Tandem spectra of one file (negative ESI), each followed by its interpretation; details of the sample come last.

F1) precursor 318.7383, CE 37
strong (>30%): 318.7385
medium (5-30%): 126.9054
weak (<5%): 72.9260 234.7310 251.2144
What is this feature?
Reads as inorganic or metal-containing ion. Eluted at 1552 s.

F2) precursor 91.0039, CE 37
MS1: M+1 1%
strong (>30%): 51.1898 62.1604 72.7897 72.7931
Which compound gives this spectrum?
Tentative composition C2H3O4-. Another ion of the same compound would help confirm this. Some main peaks are unassigned, so the spectrum may be mixed. Eluted at 1553 s.

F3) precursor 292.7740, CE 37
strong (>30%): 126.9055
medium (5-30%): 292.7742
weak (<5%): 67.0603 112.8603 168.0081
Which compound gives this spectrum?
Reads as inorganic or metal-containing ion. Eluted at 1553 s.

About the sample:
Source: Mus musculus
MS platform: Thermo Q Exactive Plus Orbitrap
Preparation in this study: Hepatocytes extracted on dry ice with 80:20 methanol:water, dried, reconstituted in acetonitrile:methanol:water; mixed mode HILICpak VT50 2D column, Q Exactive Plus, negative ESI, full MS 65-975 m/z.
Study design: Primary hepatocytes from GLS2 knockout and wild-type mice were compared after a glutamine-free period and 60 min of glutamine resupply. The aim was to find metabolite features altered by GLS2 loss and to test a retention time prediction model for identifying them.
Time: 60 min after glutamine
Genotype: wild type
Material: primary hepatocytes
Treatment: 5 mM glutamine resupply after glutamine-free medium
Dataset: GLS2KO vs WT mouse hepatocytes
